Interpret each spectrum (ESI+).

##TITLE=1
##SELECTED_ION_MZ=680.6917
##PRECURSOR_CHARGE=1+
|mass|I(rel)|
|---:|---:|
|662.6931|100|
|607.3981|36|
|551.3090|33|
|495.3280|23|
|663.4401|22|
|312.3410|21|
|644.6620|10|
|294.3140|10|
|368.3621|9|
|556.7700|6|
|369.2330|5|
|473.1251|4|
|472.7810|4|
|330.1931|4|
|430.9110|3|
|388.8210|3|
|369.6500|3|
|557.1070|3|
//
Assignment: Ion formula probably C44H90NO3+. Much of the strong signal is not assigned to this ion. It comes off at 2263 s.

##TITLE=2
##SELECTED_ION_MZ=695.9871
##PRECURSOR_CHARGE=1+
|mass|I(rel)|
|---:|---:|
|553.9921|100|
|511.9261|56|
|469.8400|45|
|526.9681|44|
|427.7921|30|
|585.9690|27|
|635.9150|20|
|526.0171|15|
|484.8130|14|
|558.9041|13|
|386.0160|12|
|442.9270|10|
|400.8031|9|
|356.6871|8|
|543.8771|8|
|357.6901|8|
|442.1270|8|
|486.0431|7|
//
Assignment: Reads as inorganic or metal-containing ion. It comes off at 2263 s.

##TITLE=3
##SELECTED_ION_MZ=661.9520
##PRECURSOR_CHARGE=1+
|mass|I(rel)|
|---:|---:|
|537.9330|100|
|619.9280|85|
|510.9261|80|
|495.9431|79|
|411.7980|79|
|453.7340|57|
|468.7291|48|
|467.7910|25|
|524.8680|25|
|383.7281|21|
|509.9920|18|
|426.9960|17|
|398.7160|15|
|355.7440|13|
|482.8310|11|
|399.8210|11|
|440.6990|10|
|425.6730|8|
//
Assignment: Reads as inorganic or metal-containing ion. It comes off at 2264 s.

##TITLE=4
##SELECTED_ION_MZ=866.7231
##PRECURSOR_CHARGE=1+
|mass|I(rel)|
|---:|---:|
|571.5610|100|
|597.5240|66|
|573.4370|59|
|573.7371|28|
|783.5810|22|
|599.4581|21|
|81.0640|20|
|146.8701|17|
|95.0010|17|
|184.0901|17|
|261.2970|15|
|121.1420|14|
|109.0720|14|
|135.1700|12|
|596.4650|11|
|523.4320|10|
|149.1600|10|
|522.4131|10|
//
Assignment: Ion formula probably C55H96NO6+. It comes off at 2264 s.

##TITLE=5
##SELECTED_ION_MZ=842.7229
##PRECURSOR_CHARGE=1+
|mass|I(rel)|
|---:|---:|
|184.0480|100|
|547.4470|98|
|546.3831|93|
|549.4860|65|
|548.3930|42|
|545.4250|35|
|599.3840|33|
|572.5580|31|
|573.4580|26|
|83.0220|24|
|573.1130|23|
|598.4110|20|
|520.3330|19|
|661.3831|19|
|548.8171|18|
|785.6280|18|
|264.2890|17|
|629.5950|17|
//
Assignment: Ion formula probably C53H96NO6+. Much of the strong signal is not assigned to this ion. It comes off at 2264 s.

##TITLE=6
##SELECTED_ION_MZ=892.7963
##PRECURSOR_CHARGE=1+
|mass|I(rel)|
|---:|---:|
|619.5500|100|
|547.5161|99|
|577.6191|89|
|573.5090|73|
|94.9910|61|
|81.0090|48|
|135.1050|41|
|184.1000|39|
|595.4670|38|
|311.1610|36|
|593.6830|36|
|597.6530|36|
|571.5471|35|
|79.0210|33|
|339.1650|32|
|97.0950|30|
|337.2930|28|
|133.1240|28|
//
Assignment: No formula scored well. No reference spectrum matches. It comes off at 2264 s.

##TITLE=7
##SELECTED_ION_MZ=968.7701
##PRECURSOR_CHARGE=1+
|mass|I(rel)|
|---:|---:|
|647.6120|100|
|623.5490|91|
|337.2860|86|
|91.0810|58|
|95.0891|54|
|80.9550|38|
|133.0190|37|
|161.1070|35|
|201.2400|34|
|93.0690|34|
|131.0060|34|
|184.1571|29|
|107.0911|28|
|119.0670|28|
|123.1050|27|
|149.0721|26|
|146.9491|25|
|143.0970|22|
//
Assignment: Ion formula probably C63H102NO6+. Much of the strong signal is not assigned to this ion. It comes off at 2265 s.

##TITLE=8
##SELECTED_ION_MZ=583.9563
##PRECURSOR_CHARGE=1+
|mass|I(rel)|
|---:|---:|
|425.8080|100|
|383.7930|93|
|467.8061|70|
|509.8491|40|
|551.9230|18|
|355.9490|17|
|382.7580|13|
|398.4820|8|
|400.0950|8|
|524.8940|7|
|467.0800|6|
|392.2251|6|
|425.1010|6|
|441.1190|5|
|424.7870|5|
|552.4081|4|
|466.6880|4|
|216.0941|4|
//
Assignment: Reads as inorganic or metal-containing ion. It comes off at 2265 s.

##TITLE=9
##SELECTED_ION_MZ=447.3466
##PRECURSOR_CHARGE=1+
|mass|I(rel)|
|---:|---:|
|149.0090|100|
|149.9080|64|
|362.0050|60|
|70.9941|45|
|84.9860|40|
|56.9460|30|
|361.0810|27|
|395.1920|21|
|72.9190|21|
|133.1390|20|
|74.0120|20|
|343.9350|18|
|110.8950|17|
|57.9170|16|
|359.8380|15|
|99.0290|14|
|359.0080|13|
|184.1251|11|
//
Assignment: Ion formula probably C28H47O4+. A better scan would help confirm this. Much of the strong signal is not assigned to this ion. It comes off at 2266 s.

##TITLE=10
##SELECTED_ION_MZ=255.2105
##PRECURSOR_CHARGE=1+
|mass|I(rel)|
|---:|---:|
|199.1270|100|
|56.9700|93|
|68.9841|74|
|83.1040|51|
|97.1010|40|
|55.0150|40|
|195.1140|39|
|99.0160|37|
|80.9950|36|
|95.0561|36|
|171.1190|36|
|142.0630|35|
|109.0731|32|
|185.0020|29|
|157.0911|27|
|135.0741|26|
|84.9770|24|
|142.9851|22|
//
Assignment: No formula scored well. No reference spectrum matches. It comes off at 2266 s.

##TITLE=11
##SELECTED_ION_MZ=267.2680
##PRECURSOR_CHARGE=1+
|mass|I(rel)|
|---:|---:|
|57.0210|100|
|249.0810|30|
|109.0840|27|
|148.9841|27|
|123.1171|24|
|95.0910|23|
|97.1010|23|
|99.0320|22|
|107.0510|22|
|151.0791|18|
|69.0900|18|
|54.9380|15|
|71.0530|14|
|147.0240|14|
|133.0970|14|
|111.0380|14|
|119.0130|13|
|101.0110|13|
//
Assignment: No formula scored well. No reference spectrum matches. It comes off at 2266 s.

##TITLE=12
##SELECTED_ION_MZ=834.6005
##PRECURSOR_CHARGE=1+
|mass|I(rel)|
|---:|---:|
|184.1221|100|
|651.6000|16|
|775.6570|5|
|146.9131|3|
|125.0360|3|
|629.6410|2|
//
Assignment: Ion formula probably C48H85NO8P+. Much of the strong signal is not assigned to this ion. It comes off at 2266 s.

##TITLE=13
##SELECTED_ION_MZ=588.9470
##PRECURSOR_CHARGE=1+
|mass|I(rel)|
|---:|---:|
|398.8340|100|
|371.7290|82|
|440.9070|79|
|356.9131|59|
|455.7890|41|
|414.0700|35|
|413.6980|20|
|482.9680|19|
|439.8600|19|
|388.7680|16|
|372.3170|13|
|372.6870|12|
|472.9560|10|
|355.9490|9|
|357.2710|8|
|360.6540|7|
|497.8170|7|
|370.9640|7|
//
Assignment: Reads as inorganic or metal-containing ion. It comes off at 2266 s.

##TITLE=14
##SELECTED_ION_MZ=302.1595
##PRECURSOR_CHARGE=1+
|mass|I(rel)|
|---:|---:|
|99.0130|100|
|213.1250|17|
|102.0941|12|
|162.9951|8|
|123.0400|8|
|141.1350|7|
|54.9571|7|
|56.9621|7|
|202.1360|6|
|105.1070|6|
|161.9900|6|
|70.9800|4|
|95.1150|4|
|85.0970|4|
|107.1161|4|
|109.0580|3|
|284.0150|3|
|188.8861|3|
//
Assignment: Composition C14H24NO6+; not identified further. A better scan would help confirm this. Much of the strong signal is not assigned to this ion. It comes off at 2266 s.

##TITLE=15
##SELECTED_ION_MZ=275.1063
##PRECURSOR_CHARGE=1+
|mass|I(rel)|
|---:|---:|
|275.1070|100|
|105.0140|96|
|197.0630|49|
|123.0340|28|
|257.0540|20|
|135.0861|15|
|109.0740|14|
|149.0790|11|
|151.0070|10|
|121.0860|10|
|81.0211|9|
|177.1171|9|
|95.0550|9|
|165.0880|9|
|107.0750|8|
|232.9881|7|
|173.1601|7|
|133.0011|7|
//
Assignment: No formula scored well. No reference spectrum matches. It comes off at 2267 s.

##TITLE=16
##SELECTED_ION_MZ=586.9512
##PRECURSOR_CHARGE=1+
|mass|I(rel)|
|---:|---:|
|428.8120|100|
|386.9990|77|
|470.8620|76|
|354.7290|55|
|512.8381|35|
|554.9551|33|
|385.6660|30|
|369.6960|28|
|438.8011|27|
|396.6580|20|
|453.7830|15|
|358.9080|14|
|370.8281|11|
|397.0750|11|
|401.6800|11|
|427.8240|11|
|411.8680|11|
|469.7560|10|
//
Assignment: Reads as inorganic or metal-containing ion. It comes off at 2267 s.

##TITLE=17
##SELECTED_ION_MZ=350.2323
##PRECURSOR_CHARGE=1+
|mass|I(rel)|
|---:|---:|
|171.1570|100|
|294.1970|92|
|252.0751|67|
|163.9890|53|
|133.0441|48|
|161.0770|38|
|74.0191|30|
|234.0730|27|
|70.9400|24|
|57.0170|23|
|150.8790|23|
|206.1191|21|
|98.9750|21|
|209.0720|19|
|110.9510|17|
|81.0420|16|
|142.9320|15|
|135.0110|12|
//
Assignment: Ion formula probably C20H32NO4+. Much of the strong signal is not assigned to this ion. It comes off at 2267 s.

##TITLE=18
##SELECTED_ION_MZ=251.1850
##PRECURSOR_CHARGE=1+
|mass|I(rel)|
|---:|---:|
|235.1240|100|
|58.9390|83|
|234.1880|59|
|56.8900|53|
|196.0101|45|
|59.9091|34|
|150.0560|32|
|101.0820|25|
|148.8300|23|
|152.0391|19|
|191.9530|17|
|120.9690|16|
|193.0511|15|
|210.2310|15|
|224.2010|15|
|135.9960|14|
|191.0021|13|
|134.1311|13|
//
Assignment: No formula scored well. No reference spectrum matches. It comes off at 2267 s.

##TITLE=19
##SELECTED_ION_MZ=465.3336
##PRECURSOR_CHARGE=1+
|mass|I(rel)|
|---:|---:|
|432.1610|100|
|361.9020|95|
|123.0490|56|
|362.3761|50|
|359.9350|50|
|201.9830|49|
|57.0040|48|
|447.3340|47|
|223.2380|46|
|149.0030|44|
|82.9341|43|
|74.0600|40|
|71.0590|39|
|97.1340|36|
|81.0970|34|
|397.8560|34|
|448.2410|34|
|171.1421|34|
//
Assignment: No formula scored well. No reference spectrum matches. It comes off at 2267 s.

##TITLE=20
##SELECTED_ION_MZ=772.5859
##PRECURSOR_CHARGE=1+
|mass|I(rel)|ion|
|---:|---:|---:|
|184.0480|100||
|221.0950|14|C16H13O+|
|239.0120|14||
|224.9431|13||
|298.9810|7||
|149.0200|5||
|507.8091|5||
|369.1140|4||
|295.0060|4||
|166.9960|3||
|489.9260|2||
|576.1230|2||
|299.3120|2||
|72.9380|2||
|648.6050|2||
//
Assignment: Ion formula probably C43H83NO8P+. Likely class: Glycerophospholipids. It comes off at 2268 s.

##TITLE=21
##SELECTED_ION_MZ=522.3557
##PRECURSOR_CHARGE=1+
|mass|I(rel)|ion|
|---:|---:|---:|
|184.0310|100||
|504.4030|10||
|285.1360|7||
|429.1490|6||
|102.0381|5||
|358.9200|5||
|97.0710|5||
|83.0120|4|C4H3O2+|
|339.3240|4|C22H43O2+|
|286.1711|4||
|71.0531|3||
|69.0601|3||
|216.0311|3||
|237.0800|3||
|485.3990|3||
|109.0490|3||
|445.2040|3||
|486.9680|3||
//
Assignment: Ion formula probably C26H53NO7P+. It comes off at 2268 s.

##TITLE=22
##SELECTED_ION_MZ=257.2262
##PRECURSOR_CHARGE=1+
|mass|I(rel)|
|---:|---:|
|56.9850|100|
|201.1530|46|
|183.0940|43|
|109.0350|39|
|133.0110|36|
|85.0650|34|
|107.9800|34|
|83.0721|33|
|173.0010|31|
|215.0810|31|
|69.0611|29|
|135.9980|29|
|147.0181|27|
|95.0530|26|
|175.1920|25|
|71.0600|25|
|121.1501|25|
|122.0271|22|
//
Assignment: No formula scored well. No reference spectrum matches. It comes off at 2268 s.

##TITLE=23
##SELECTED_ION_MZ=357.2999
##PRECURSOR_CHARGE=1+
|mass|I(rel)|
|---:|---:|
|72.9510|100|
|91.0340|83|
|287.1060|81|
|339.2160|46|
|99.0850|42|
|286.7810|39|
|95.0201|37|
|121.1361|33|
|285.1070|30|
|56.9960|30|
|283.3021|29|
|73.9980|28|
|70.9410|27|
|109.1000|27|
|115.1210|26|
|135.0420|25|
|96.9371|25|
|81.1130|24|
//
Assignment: Ion formula probably C21H41O4+. Much of the strong signal is not assigned to this ion. It comes off at 2268 s.

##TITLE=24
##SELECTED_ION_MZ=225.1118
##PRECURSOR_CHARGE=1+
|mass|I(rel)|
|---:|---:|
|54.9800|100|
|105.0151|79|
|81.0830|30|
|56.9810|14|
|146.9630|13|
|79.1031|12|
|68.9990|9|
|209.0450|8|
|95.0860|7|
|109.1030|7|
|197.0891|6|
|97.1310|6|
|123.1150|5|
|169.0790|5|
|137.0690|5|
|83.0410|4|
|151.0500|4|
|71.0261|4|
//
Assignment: Composition C12H17O4+; not identified further. A better scan would help confirm this. It comes off at 2269 s.

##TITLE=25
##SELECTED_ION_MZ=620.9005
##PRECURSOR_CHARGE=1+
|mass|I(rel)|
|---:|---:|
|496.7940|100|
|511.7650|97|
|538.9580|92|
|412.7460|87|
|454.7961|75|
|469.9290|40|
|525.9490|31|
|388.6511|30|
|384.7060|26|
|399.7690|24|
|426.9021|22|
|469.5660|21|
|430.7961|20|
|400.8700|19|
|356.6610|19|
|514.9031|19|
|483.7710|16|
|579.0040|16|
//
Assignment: Reads as inorganic or metal-containing ion. It comes off at 2269 s.

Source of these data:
Species: Homo sapiens
Instrument: Orbitrap Eclipse
Study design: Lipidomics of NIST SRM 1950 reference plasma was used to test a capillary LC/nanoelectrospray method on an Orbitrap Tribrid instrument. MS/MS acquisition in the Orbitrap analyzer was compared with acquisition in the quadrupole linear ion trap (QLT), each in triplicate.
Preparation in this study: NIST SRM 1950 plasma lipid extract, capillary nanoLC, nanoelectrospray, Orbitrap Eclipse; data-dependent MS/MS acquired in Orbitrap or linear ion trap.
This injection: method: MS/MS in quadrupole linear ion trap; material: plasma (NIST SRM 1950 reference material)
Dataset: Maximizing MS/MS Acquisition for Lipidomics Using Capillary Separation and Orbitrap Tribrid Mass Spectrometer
